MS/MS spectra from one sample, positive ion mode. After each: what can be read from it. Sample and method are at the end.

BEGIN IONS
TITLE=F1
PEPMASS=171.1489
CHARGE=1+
69.0707 1
72.0452 18 C3H6NO+ (C6H13N lost)
83.0862 4 C6H11+ (C3H8N2O lost)
89.0717 45 C3H9N2O+ (C6H10 lost)
92.0505 1
93.0580 1
111.0810 1
111.9690 1
157.0179 1
171.1495 100 precursor
END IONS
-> Tentatively 3-Cyclohexyl-1,1-dimethylurea, CN(C)C(=O)NC1CCCCC1 (C9H18N2O, [M+H]+). Estimated probability 0.66. RT 12.0 min. Energy setting: 30.
Possible structures for C9H18N2O [M+H]+ (probability): 3-Cyclohexyl-1,1-dimethylurea, CN(C)C(=O)NC1CCCCC1: 0.66 | none of these: 0.34

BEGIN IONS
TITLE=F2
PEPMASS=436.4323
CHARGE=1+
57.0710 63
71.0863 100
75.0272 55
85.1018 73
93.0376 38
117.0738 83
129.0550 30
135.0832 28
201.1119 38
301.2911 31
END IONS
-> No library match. No formula scored well. Low-mass fragments fit 129.0550 C6H9O3+, 85.1018 C6H13+, 71.0863 C5H11+. RT 12.2 min. Energy setting: 30.

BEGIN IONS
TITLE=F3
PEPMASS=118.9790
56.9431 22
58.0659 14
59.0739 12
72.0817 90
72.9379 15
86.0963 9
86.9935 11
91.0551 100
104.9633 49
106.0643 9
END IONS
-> Likely inorganic or metal-containing ion. This scan alone may not settle the call. Estimated probability 0.78. RT 12.1 min. Energy setting: 30.

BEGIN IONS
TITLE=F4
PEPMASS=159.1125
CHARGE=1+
70.0295 3
72.0452 100 C3H6NO+ (C4H9NO lost)
72.9378 6
84.9604 8
102.0914 4 C5H12NO+ (C2H3NO lost)
114.0552 47 C5H8NO2+ (C2H7N lost)
117.0699 4
127.9798 5
145.9904 3
159.1131 29 precursor
END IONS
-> Tentatively N,N-dimethylmorpholine-4-carboxamide, CN(C)C(=O)N1CCOCC1 (C7H14N2O2, [M+H]+). Estimated probability 0.55. RT 12.1 min. Energy setting: 30.
Possible structures for C7H14N2O2 [M+H]+ (probability): N,N-dimethylmorpholine-4-carboxamide, CN(C)C(=O)N1CCOCC1: 0.55 | none of these: 0.45

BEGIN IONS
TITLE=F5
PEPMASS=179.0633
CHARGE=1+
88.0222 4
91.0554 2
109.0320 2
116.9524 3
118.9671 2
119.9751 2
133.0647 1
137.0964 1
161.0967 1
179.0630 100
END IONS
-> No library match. No formula scored well. RT 12.0 min. Energy setting: 30.

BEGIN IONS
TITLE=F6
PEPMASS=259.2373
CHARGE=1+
81.0707 53 C6H9+ (C8H22N2O2 lost)
83.0862 62 C6H11+ (C8H20N2O2 lost)
95.0863 63 C7H11+ (C7H20N2O2 lost)
111.0810 52 C7H11O+ (C7H20N2O lost)
161.1336 73
179.1449 100
197.1543 56
209.1174 57
214.1809 65 C12H24NO2+ (C2H7N lost)
215.1654 85
END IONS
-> Ion formula probably C14H31N2O2+. This scan alone may not settle the call. Estimated probability 0.69. RT 12.0 min. Energy setting: 30.

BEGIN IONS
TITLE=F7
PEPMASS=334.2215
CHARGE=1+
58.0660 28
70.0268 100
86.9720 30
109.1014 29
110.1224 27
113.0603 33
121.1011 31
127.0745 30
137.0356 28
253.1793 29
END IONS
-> Ion formula probably C16H32NO6+. This scan alone may not settle the call. RT 12.1 min. Energy setting: 30.

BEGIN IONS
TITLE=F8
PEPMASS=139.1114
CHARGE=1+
71.0948 32
81.0707 40 C6H9+ (C3H6O lost)
88.1218 19
93.0708 29 C7H9+ (C2H6O lost)
97.0654 45 C6H9O+ (C3H6 lost)
116.9729 31
121.1011 25 C9H13+ (H2O lost)
131.8473 19
139.1113 100 precursor
END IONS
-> C9H15O+; most likely C9H14O as [M+H]+. No structure assigned. Estimated probability 0.74. RT 12.2 min. Energy setting: 30.
Possible structures for C9H14O [M+H]+ (probability): CC(C)C1C=CC(=O)CC1: 0.44 | 4-(propan-2-yl)cyclohex-3-en-1-one, CC(C)C1=CCC(=O)CC1: 0.04 | 1,5-dimethylbicyclo[3.1.1]heptan-6-one, CC12CCCC(C)(C1)C2=O: 0.03 | none of these: 0.49

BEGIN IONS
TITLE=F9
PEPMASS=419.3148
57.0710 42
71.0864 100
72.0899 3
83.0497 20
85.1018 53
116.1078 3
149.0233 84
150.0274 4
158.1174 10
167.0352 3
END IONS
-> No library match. No formula scored well. Low-mass fragments fit 85.1018 C6H13+, 83.0497 C5H7O+. RT 12.1 min. Energy setting: 30.

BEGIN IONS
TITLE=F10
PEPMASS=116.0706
56.0502 12 C3H6N+ (C2H4O2 lost)
57.0709 12 C4H9+ (CHNO2 lost)
69.8902 9
70.0657 83 C4H8N+ (CH2O2 lost)
71.0863 10
72.0451 39 C3H6NO+ (C2H4O lost)
84.0454 26 C4H6NO+ (CH4O lost)
84.9604 100
88.0763 34 C4H10NO+ (CO lost)
116.0710 42 precursor
END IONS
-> C5H10NO2+; most likely C5H9NO2 as [M+H]+. No structure assigned. Estimated probability 0.75. RT 12.1 min. Energy setting: 30.

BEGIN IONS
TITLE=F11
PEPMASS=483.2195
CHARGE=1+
91.0551 16
375.1644 17 C19H21F2N4O2+ (C7H8O lost)
399.2198 27
419.2264 100
420.2310 16
445.2057 55
463.2148 87 C26H28FN4O3+ (HF lost)
464.2188 19
465.2077 21
483.2239 38 precursor
END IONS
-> Ion formula probably C26H29F2N4O3+. Estimated probability 0.58. RT 12.1 min. Energy setting: 30.
Possible structures for C26H28F2N4O3 [M+H]+ (probability): CC1CN(c2c(F)c(NCc3ccccc3)c3c(=O)c(C(=O)O)cn(C4CC4)c3c2F)CC(C)N1: 0.16 | none of these: 0.84

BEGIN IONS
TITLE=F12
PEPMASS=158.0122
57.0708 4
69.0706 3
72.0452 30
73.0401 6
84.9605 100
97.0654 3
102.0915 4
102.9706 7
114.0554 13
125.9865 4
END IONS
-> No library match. No formula scored well. RT 12.1 min. Energy setting: 30.

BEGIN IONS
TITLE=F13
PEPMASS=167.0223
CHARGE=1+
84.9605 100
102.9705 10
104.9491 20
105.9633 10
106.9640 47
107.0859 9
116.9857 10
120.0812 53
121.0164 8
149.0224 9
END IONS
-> Likely inorganic or metal-containing ion. Estimated probability 0.80. RT 12.0 min. Energy setting: 30.

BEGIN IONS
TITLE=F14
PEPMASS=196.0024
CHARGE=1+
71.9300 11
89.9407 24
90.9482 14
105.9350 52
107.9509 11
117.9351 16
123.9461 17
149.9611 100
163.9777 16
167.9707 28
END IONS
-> Likely inorganic or metal-containing ion. Estimated probability 0.80. RT 12.2 min. Energy setting: 30.

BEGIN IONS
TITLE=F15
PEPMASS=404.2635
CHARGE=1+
57.0709 50 C4H9+
58.0660 32
59.0498 32 C3H7O+
71.0863 100 C5H11+
85.1018 50 C6H13+
88.0763 34
97.0654 68 C6H9O+
99.0443 45 C5H7O2+
115.0765 39 C6H11O2+
149.0233 59 C8H5O3+
END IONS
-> Ion formula probably C20H38NO7+. This spectrum alone may not be enough to confirm it. Estimated probability 0.67. RT 12.1 min. Energy setting: 30.

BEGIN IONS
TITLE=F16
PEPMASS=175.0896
72.9379 3
88.0222 100 C3H6NS+ (C4H9NO lost)
113.9641 6
114.9572 11
115.9642 5
116.9718 5
117.9802 9
130.0327 87 C5H8NOS+ (C2H7N lost)
132.9669 3
175.0897 13 precursor
END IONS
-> C7H15N2OS+; most likely C7H14N2OS as [M+H]+. No structure assigned. Estimated probability 0.89. RT 12.1 min. Energy setting: 30.
Possible structures for C7H14N2OS [M+H]+ (probability): N,N-dimethylmorpholine-4-carbothioamide, CN(C)C(=S)N1CCOCC1: 0.37 | none of these: 0.63

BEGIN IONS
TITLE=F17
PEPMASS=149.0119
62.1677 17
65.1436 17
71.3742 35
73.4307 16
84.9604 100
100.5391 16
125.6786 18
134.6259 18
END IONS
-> Likely inorganic or metal-containing ion. This scan alone may not settle the call. Estimated probability 0.78. RT 12.0 min. Energy setting: 30.

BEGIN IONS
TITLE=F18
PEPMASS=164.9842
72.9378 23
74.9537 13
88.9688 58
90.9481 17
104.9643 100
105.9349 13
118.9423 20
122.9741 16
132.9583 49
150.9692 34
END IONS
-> Likely inorganic or metal-containing ion. Estimated probability 0.80. RT 12.1 min. Energy setting: 30.

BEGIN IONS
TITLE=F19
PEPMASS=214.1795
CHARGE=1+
73.0402 16
81.0706 34 C6H9+ (C6H15NO2 lost)
83.0861 20 C6H11+ (C6H13NO2 lost)
88.0762 21
95.0862 79 C7H11+ (C5H13NO2 lost)
109.1013 22 C8H13+ (C4H11NO2 lost)
141.0006 100
158.0265 66
161.1332 47 C12H17+ (2 H2O + NH3 lost)
179.1423 23
END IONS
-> Ion formula C12H24NO2+; adduct and structure open. Estimated probability 1.00. RT 12.0 min. Energy setting: 30.

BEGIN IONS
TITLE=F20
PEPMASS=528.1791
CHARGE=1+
128.0529 16 C6H10NS+
136.0760 12 C8H10NO+
160.0430 100 C6H10NO2S+
172.0431 19 C7H10NO2S+
174.0591 85 C7H12NO2S+
176.0694 16
177.1021 13 C10H13N2O+
217.0638 16
263.1219 10 C14H19N2OS+
309.1283 52
END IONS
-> C26H30N3O7S+; most likely C26H29N3O7S as [M+H]+. No structure assigned. Estimated probability 0.74. RT 12.1 min. Energy setting: 30.
Possible structures for C26H29N3O7S [M+H]+ (probability): CC1(C)SC(C(NC(=O)Cc2ccccc2)C(=O)O)N(C(=O)CNC(=O)Cc2ccccc2)C1C(=O)O: 0.30 | none of these: 0.70

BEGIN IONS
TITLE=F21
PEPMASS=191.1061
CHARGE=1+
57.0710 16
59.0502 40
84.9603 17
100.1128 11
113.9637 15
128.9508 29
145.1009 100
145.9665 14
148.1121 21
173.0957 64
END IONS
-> Ion formula C12H15O2+; adduct and structure open. RT 12.0 min. Energy setting: 30.

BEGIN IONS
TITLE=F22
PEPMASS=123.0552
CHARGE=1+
62.0364 1
67.0552 2 C5H7+ (CN2O lost)
80.0502 9 C5H6N+ (HNCO lost)
81.0700 3
90.9037 3
95.0494 2
96.0450 4 C5H6NO+ (HCN lost)
106.0291 1 C6H4NO+ (NH3 lost)
123.0558 100 precursor
END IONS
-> [M+H]+ of C6H6N2O; probably Nicotinamide, NC(=O)c1cccnc1 or a near isomer. Likely class: Pyridines and derivatives. Estimated probability 0.70. RT 12.2 min. Energy setting: 30.
Possible structures for C6H6N2O [M+H]+ (probability): Nicotinamide, NC(=O)c1cccnc1: 0.43 | Isonicotinamide, NC(=O)c1ccncc1: 0.05 | none of these: 0.52

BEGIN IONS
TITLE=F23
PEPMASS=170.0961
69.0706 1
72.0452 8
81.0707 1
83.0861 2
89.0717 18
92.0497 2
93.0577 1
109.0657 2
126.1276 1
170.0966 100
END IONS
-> Ion formula C12H12N+; adduct and structure open. RT 12.1 min. Energy setting: 30.

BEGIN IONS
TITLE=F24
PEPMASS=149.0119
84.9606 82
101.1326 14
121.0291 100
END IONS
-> Likely inorganic or metal-containing ion. This scan alone may not settle the call. Estimated probability 0.78. RT 12.2 min. Energy setting: 30.

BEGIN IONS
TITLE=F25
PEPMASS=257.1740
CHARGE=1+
91.0551 40 C7H7+ (C7H18O4 lost)
95.0863 25 C7H11+ (C7H14O4 lost)
123.0805 17 C8H11O+ (C6H14O3 lost)
161.1334 74 C12H17+ (C2H8O4 lost)
171.1169 16 C13H15+ (CH10O4 lost)
179.1424 60
189.1265 33
207.1376 34
225.1475 22
243.1590 100 C13H23O4+ (CH2 lost)
END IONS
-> A weak lead: FA 13:2;O2 methyl ester, C14H24O4, [M+H]+. Estimated probability 0.55. RT 12.2 min. Energy setting: 30.

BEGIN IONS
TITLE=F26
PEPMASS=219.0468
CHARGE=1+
53.0396 26 C4H5+ (C8H6O2S lost)
73.0657 14
83.0862 7
95.0494 19 C6H7O+ (C6H4OS lost)
105.0451 15
137.1073 23
141.0009 100 C6H5O2S+ from *S(=O)(=O)c1ccccc1
176.1138 8
189.1121 10
219.0488 77 precursor
END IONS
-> [M+H]+ of C12H10O2S, probably Diphenylsulfone, O=S(=O)(c1ccccc1)c1ccccc1. Likely class: Benzene and substituted derivatives. This scan alone may not settle the call. Estimated probability 0.84. RT 12.2 min. Energy setting: 30.
Possible structures for C12H10O2S [M+H]+ (probability): Diphenylsulfone, O=S(=O)(c1ccccc1)c1ccccc1: 0.84 | none of these: 0.16

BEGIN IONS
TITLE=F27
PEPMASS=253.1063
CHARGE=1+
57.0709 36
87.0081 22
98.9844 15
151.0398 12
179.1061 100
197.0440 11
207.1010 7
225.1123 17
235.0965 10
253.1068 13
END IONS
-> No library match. No formula scored well. Neutral losses: H2O to 235.0965, CO to 225.1123, C4H8 to 197.0440, C2H2O3 to 179.1061. Low-mass fragments fit 87.0081 C3H3O3+. RT 12.0 min. Energy setting: 30.

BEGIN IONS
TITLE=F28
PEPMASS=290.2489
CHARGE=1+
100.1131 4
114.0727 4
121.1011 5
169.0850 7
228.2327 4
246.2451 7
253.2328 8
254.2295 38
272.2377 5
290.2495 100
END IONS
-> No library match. No formula scored well. Neutral losses: 2 H2O to 254.2295. Low-mass fragments fit 121.1011 C9H13+. RT 12.1 min. Energy setting: 30.

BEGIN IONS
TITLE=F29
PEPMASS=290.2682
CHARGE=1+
88.0763 3 C4H10NO+
97.0654 2 C6H9O+ (C10H27NO2 lost)
100.1121 3 C6H14N+ (C10H22O3 lost)
125.0953 2
169.0849 7
228.2320 31 C14H30NO+ (C2H6O2 lost)
229.2367 3
254.2295 2
272.2590 5 C16H34NO2+ (H2O lost)
290.2684 100 precursor
END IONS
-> C16H36NO3+; most likely C16H35NO3 as [M+H]+. No structure assigned. Estimated probability 0.72. RT 12.2 min. Energy setting: 30.

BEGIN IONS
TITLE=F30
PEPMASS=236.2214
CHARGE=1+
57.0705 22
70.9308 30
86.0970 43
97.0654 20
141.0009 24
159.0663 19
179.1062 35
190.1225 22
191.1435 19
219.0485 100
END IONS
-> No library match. No formula scored well. RT 12.2 min. Energy setting: 30.

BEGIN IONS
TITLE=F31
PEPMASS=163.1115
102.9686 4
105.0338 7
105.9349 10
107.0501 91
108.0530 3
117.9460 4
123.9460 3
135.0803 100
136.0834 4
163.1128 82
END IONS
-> Likely inorganic or metal-containing ion. This scan alone may not settle the call. Estimated probability 0.78. RT 12.0 min. Energy setting: 30.

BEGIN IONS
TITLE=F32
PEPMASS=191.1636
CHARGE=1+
57.0709 23 C4H9+ (C6H14O3 lost)
59.0502 100 C3H7O+ (C7H16O2 lost)
93.0376 2
113.9639 3
119.0495 20
128.9508 5
145.1011 2
145.9673 4
148.1130 3
163.9778 2
END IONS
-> C10H23O3+; most likely C10H22O3 as [M+H]+. No structure assigned. Likely class: Organooxygen compounds. This scan alone may not settle the call. Estimated probability 0.78. RT 12.3 min. Energy setting: 30.
Possible structures for C10H22O3 [M+H]+ (probability): 1-(1-butoxypropan-2-yloxy)propan-2-ol, CCCCOCC(C)OCC(C)O: 0.07 | 3-(3-butoxypropoxy)propan-1-ol, CCCCOCCCOCCCO (in silico): 0.03 | none of these: 0.90

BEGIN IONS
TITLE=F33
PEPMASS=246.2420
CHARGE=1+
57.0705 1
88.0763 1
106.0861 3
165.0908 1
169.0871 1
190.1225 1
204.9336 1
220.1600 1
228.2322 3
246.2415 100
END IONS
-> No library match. Ranked ion formulas (unconfirmed): C14H32NO2+, score 0.94. If right, neutral C14H31NO2, [M+H]+. If C14H32NO2+: peaks explained: 228.2322 C14H30NO+, 106.0861 C4H12NO2+, 88.0763 C4H10NO+, 57.0705 C4H9+. Neutral losses: H2O to 228.2322. RT 12.0 min. Energy setting: 30.

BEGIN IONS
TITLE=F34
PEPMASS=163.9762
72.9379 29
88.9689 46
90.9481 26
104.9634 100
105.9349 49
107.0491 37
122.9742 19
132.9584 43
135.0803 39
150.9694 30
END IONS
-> Likely inorganic or metal-containing ion. Estimated probability 0.80. RT 12.2 min. Energy setting: 30.

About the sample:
Source: Homo sapiens
Acquired on: Agilent 6545 QTOF
Preparation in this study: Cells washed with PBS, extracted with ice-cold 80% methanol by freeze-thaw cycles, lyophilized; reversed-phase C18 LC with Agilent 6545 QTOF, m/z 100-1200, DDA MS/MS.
Material: breast cancer cells
Genotype: KDM2B knockdown (shKDM2B)
Extract: 80% methanol
Strain: MDA-MB-231
Sample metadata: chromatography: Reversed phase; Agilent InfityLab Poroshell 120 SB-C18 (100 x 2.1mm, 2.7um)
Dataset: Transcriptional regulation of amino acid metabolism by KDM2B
